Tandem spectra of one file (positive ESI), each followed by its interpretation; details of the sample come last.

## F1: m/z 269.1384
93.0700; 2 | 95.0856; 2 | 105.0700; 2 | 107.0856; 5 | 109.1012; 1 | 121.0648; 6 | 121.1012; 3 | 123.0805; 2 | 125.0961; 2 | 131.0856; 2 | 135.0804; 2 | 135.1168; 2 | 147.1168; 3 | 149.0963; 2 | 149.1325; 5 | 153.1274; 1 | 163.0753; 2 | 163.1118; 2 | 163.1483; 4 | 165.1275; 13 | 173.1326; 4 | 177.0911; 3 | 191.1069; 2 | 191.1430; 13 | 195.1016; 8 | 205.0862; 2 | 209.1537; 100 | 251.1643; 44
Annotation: C14H21O5+; most likely C14H20O5 as [M+H]+. No structure assigned. (p = 0.90). RT = 8.1 min.
Assigned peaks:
- m/z 107.0856 C8H11+
- m/z 121.0648 C8H9O+
- m/z 149.1325 C11H17+
- m/z 165.1275 C11H17O+
- m/z 173.1326 C13H17+
- m/z 191.1430 C13H19O+
- m/z 195.1016 C11H15O3+

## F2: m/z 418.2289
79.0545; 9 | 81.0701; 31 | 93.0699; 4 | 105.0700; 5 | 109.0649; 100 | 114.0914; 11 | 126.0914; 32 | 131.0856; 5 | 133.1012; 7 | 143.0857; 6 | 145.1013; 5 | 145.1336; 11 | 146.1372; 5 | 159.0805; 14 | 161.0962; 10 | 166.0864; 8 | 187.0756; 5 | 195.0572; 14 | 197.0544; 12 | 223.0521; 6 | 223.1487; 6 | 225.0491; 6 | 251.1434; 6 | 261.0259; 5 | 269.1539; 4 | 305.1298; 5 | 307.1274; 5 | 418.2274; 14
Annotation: Low-mass fragments fit 166.0864 C9H12NO2+, 145.1336 C7H17N2O+, 145.1013 C11H13+, 143.0857 C11H11+, 133.1012 C10H13+, 126.0914 C7H12NO+, 114.0914 C6H12NO+, 109.0649 C7H9O+, 81.0701 C6H9+, 79.0545 C6H7+. RT = 8.7 min

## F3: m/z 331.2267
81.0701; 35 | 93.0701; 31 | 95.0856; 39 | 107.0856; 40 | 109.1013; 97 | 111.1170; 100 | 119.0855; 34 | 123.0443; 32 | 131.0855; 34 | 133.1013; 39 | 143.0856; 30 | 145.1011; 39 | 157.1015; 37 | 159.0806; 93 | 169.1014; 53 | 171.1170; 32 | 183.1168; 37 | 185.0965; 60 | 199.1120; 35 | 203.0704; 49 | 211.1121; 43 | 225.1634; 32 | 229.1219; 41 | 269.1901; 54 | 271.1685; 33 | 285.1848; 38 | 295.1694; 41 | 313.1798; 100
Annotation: Ion formula C21H31O3+; adduct and structure open. (p = 1.00). RT = 8.8 min.
Assigned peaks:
- m/z 81.0701 C6H9+
- m/z 93.0701 C7H9+
- m/z 95.0856 C7H11+
- m/z 107.0856 C8H11+
- m/z 109.1013 C8H13+
- m/z 111.1170 C8H15+
- m/z 119.0855 C9H11+
- m/z 123.0443 C7H7O2+
- m/z 131.0855 C10H11+
- m/z 133.1013 C10H13+
- m/z 143.0856 C11H11+
- m/z 145.1011 C11H13+
- m/z 157.1015 C12H13+
- m/z 159.0806 C11H11O+
- m/z 169.1014 C13H13+
- m/z 171.1170 C13H15+
- m/z 183.1168 C14H15+
- m/z 185.0965 C13H13O+
- m/z 199.1120 C14H15O+
- m/z 203.0704 C12H11O3+
- m/z 225.1634 C17H21+
- m/z 229.1219 C15H17O2+
- m/z 269.1901 C19H25O+
- m/z 271.1685 C18H23O2+
- m/z 285.1848 C19H25O2+

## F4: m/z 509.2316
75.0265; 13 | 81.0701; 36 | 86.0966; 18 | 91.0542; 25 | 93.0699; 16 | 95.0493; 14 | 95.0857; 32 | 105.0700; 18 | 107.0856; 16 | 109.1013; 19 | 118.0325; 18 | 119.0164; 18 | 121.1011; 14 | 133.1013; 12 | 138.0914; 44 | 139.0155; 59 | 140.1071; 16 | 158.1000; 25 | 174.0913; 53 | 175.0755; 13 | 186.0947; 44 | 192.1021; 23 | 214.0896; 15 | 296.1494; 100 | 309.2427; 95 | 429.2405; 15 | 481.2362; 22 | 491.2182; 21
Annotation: Neutral losses: CO to 481.2362. Low-mass fragments fit 140.1071 C8H14NO+, 138.0914 C8H12NO+, 133.1013 C10H13+, 121.1011 C9H13+, 109.1013 C8H13+, 107.0856 C8H11+, 105.0700 C8H9+, 95.0857 C7H11+, 95.0493 C6H7O+, 93.0699 C7H9+, 91.0542 C7H7+, 86.0966 C5H12N+, 81.0701 C6H9+. Possible markers: 91.0542 (benzyl or tropylium), 86.0966 (leucine or isoleucine immonium). RT = 9.3 min

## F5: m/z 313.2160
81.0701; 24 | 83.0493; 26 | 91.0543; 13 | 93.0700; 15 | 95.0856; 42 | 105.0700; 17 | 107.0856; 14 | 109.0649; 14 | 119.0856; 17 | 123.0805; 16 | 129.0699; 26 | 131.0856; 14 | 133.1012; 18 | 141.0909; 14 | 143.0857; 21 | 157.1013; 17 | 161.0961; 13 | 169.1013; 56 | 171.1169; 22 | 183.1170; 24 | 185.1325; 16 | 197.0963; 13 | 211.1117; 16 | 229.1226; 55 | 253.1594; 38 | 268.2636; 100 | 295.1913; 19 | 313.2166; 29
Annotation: Ion formula C21H29O2+; adduct and structure open. (p = 1.00). RT = 9.4 min.
Assigned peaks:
- m/z 81.0701 C6H9+
- m/z 83.0493 C5H7O+
- m/z 91.0543 C7H7+
- m/z 93.0700 C7H9+
- m/z 95.0856 C7H11+
- m/z 105.0700 C8H9+
- m/z 107.0856 C8H11+
- m/z 109.0649 C7H9O+
- m/z 119.0856 C9H11+
- m/z 123.0805 C8H11O+
- m/z 129.0699 C10H9+
- m/z 131.0856 C10H11+
- m/z 133.1012 C10H13+
- m/z 141.0909 C8H13O2+
- m/z 143.0857 C11H11+
- m/z 157.1013 C12H13+
- m/z 161.0961 C11H13O+
- m/z 169.1013 C13H13+
- m/z 171.1169 C13H15+
- m/z 183.1170 C14H15+
- m/z 185.1325 C14H17+
- m/z 197.0963 C14H13O+
- m/z 211.1117 C15H15O+
- m/z 229.1226 C15H17O2+
- m/z 253.1594 C18H21O+
- m/z 313.2166 C21H29O2+ precursor

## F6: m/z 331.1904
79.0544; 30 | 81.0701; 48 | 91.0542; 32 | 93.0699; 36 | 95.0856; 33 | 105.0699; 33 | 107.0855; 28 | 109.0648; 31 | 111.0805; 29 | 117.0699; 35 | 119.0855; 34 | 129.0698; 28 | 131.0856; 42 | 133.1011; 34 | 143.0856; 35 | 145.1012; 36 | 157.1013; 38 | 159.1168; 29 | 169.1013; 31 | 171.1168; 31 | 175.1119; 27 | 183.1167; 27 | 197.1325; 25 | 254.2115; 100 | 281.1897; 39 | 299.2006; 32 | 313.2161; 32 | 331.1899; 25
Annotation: Ion formula C20H27O4+; adduct and structure open. (p = 0.99). RT = 9.8 min.
Assigned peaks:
- m/z 79.0544 C6H7+
- m/z 81.0701 C6H9+
- m/z 91.0542 C7H7+
- m/z 93.0699 C7H9+
- m/z 95.0856 C7H11+
- m/z 105.0699 C8H9+
- m/z 107.0855 C8H11+
- m/z 109.0648 C7H9O+
- m/z 111.0805 C7H11O+
- m/z 117.0699 C9H9+
- m/z 119.0855 C9H11+
- m/z 129.0698 C10H9+
- m/z 131.0856 C10H11+
- m/z 133.1011 C10H13+
- m/z 143.0856 C11H11+
- m/z 145.1012 C11H13+
- m/z 157.1013 C12H13+
- m/z 159.1168 C12H15+
- m/z 169.1013 C13H13+
- m/z 171.1168 C13H15+
- m/z 175.1119 C12H15O+
- m/z 183.1167 C14H15+
- m/z 197.1325 C15H17+
- m/z 331.1899 C20H27O4+ precursor

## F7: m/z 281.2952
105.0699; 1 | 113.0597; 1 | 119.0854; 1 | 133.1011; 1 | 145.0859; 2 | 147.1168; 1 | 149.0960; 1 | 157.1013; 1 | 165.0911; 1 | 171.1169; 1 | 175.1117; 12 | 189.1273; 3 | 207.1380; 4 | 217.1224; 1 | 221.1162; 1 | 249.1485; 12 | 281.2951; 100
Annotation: Not annotated. RT = 9.9 min

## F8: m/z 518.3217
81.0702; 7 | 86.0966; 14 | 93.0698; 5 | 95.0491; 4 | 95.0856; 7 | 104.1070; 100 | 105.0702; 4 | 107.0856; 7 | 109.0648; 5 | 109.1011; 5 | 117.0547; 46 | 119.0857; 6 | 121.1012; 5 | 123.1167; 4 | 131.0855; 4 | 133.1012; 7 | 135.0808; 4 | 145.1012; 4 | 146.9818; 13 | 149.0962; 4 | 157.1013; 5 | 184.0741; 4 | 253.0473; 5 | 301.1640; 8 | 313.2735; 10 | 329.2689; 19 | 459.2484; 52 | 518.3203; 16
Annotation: Likely the lipid LPC 16:0 (C24H50NO7P, [M+Na]+). (p = 0.81). RT = 10.1 min.
Assigned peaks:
- m/z 81.0702 C6H9+
- m/z 86.0966 C5H12N+
- m/z 93.0698 C7H9+
- m/z 95.0491 C6H7O+
- m/z 95.0856 C7H11+
- m/z 104.1070 C5H14NO+
- m/z 105.0702 C8H9+
- m/z 107.0856 C8H11+
- m/z 109.0648 C7H9O+
- m/z 109.1011 C8H13+
- m/z 117.0547 C5H9O3+
- m/z 119.0857 C9H11+
- m/z 121.1012 C9H13+
- m/z 123.1167 C9H15+
- m/z 131.0855 C10H11+
- m/z 133.1012 C10H13+
- m/z 135.0808 C9H11O+
- m/z 145.1012 C11H13+
- m/z 146.9818 C2H5NaO4P+
- m/z 149.0962 C10H13O+
- m/z 157.1013 C12H13+
- m/z 313.2735 C19H37O3+
- m/z 329.2689 C19H37O4+
- m/z 459.2484 C21H41NaO7P+
- m/z 518.3203 C24H50NNaO7P+ precursor

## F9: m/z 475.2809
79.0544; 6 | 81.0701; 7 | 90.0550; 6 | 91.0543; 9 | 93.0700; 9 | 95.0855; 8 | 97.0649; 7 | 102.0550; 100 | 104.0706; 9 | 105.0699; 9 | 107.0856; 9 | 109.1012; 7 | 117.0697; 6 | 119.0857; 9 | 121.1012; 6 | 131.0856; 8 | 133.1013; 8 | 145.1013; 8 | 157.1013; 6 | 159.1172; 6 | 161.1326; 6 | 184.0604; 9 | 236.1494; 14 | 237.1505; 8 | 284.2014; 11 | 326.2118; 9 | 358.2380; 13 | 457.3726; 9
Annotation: Ion formula probably C26H39N2O6+. (p = 0.51). RT = 10.3 min.
Chance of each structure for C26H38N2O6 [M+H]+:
- CC(=O)ON=C(C)C1C(C[N+](=O)[O-])CC2C3CC=C4CC(OC(C)=O)CCC4(C)C3CCC21C: 29%
- not listed: 71%
Assigned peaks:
- m/z 79.0544 C6H7+
- m/z 81.0701 C6H9+
- m/z 90.0550 C3H8NO2+
- m/z 91.0543 C7H7+
- m/z 93.0700 C7H9+
- m/z 95.0855 C7H11+
- m/z 97.0649 C6H9O+
- m/z 102.0550 C4H8NO2+
- m/z 104.0706 C4H10NO2+
- m/z 105.0699 C8H9+
- m/z 107.0856 C8H11+
- m/z 109.1012 C8H13+
- m/z 117.0697 C9H9+
- m/z 119.0857 C9H11+
- m/z 121.1012 C9H13+
- m/z 131.0856 C10H11+
- m/z 133.1013 C10H13+
- m/z 145.1013 C11H13+
- m/z 157.1013 C12H13+
- m/z 159.1172 C12H15+
- m/z 161.1326 C12H17+
- m/z 184.0604 C8H10NO4+
- m/z 236.1494 C10H22NO5+
- m/z 284.2014 C19H26NO+
- m/z 326.2118 C21H28NO2+
- m/z 358.2380 C22H32NO3+

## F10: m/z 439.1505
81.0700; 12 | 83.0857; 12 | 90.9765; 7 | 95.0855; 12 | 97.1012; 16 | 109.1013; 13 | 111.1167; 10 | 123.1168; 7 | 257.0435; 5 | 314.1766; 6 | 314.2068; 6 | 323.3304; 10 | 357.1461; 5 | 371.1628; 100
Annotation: Low-mass fragments fit 123.1168 C9H15+, 111.1167 C8H15+, 109.1013 C8H13+, 97.1012 C7H13+, 95.0855 C7H11+, 83.0857 C6H11+, 81.0700 C6H9+. Ranked ion formulas (unconfirmed): C26H24NaO5+ (score 0.19, explains 74%); C21H28O8P+ (score 0.12, explains 74%). RT = 13.0 min

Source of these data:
Source given for the study: Ocean Environmental Samples
Instrument: Q Exactive
Method: Q Exactive LC-MS
Dataset: 220420 PlumesBlooms EnvMetabOrbi
Accession: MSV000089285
